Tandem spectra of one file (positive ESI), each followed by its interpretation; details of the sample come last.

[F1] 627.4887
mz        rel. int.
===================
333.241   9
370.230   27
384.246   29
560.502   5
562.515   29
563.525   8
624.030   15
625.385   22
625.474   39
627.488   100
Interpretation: Ion formula probably C32H68NO10+. The selected precursor is its M+1 isotope peak. Eluted at 10.7 min.

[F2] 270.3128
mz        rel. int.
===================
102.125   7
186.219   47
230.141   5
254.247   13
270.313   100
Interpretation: Ion formula probably C18H40N+. Likely class: Organonitrogen compounds. Eluted at 10.7 min.
Peak assignments: 270.313 precursor | 186.219 C12H28N+ (C6H12 lost)

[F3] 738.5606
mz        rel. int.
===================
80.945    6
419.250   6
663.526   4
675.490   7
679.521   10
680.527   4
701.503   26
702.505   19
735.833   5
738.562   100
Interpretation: Ion formula probably C44H77NNaO6+. Another ion of the same compound would help confirm this. Eluted at 10.8 min.

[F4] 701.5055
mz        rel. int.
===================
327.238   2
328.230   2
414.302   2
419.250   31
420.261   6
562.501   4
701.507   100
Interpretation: Ion formula probably C44H70NaO5+. A better scan would help confirm this. Eluted at 10.8 min.
Peak assignments: 701.507 precursor | 419.250 C26H36NaO3+

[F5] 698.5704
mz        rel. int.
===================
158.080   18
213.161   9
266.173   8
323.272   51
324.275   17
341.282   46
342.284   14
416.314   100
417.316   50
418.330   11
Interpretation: [M+H]+ of C44H75NO5; a weak lead is CCCCCCCCC=CCCCCCCCC(=O)OC1CCC2(C)C(CCC3C2CCC2(C)C(C(C)CCC(=O)NCC(=O)O)CCC32)C1 or something close to it. Eluted at 11.1 min.
Peak assignments: 418.330 C26H44NO3+ | 416.314 C26H42NO3+ | 341.282 C24H37O+ | 323.272 C24H35+ | 266.173 C15H24NO3+ | 213.161 C16H21+ | 158.080 C7H12NO3+
Structure candidates for C44H75NO5 [M+H]+, most likely first: CCCCCCCCC=CCCCCCCCC(=O)OC1CCC2(C)C(CCC3C2CCC2(C)C(C(C)CCC(=O)NCC(=O)O)CCC32)C1, p=0.63 | other, p=0.37

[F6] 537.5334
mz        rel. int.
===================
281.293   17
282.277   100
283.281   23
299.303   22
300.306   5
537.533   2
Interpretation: [M+H]+ of C34H68N2O2; a weak lead is N-[2-(hexadecanoylamino)ethyl]hexadecanamide, CCCCCCCCCCCCCCCC(=O)NCCNC(=O)CCCCCCCCCCCCCCC or something close to it. Eluted at 11.3 min.
Peak assignments: 537.533 precursor | 299.303 C18H39N2O+ | 282.277 C18H36NO+ | 281.293 C18H37N2+
Structure candidates for C34H68N2O2 [M+H]+, most likely first: N-[2-(hexadecanoylamino)ethyl]hexadecanamide, CCCCCCCCCCCCCCCC(=O)NCCNC(=O)CCCCCCCCCCCCCCC, p=0.68 | other, p=0.32

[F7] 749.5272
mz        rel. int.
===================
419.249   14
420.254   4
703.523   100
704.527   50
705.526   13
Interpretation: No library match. Candidate ion formulas, none certain: C42H73N2O9+ (score 0.56, explains 87%). The first would be C42H72N2O9 as [M+H]+. Assuming C42H73N2O9+: assigned ions: 703.523 C41H71N2O7+, 419.249 C23H35N2O5+. Mass differences fit CH2O2 to 703.523. Eluted at 11.4 min.

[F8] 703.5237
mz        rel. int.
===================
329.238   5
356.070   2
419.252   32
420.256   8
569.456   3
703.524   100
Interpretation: Ion formula probably C39H72N2NaO7+. A better scan would help confirm this. Eluted at 11.4 min.
Peak assignments: 703.524 precursor | 419.252 C21H36N2NaO5+

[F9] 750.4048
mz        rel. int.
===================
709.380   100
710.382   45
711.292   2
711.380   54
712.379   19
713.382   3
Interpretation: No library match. Candidate ion formulas, none certain: C39H60NO13+ (score 0.12, explains 73%). Eluted at 11.9 min.

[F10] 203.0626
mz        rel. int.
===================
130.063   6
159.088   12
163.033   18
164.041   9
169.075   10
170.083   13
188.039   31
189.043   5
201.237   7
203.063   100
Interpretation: Ion C11H11N2S+, likely [M+H]+ of C11H10N2S; structure open. Eluted at 12.0 min.
Peak assignments: 203.063 precursor | 169.075 C11H9N2+ (H2S lost) | 130.063 C9H8N+ (C2H3NS lost)
Structure candidates, most likely first: 1,6-dimethyl-[1,3]thiazolo[3,2-a]benzimidazole, Cc1ccc2c(c1)nc1scc(C)n12 as [M+H]+, p=0.27 | 1,4-dimethyl-[1,3]thiazolo[3,2-a]benzimidazol-4-ium, Cc1csc2n1c1ccccc1[n+]2C as [M]+, p=0.15 | Cc1ccc2nc3scc(C)n3c2c1 as [M+H]+ (in silico), p=0.10 | other, p=0.48

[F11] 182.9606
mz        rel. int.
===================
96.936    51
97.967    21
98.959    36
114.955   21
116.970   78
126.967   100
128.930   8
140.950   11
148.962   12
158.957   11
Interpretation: Likely inorganic or metal-containing ion. Eluted at 12.2 min.

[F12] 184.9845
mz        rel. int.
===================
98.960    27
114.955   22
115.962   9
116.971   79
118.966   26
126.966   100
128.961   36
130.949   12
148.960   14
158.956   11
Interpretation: Likely inorganic or metal-containing ion. Eluted at 12.2 min.

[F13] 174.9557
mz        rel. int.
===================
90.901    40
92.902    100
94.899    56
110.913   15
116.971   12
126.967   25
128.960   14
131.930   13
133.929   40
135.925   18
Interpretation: Likely inorganic or metal-containing ion. Eluted at 12.2 min.

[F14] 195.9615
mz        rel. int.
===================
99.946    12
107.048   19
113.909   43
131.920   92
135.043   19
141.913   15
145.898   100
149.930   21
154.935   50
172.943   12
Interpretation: Likely inorganic or metal-containing ion. Eluted at 12.4 min.

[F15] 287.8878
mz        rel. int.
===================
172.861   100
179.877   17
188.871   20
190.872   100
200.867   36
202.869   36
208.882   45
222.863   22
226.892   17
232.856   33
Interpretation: Likely inorganic or metal-containing ion. Eluted at 12.4 min.

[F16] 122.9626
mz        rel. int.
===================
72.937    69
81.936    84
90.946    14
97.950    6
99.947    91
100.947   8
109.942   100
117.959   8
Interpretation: Likely inorganic or metal-containing ion. Eluted at 12.4 min.

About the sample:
Organism: Homo sapiens
Instrument: maXis
Study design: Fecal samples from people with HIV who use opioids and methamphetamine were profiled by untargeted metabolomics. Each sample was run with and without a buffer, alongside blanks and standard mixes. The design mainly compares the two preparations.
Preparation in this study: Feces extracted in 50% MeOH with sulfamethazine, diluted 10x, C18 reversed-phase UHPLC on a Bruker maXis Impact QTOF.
Material: feces
Extract: 50% methanol
Method: C18 RP-UHPLC, Bruker maXis Impact
Treatment: no buffer
Clinical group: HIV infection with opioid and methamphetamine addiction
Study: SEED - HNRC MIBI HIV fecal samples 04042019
Tags: CMI, SEED, HIV, fecal, Human
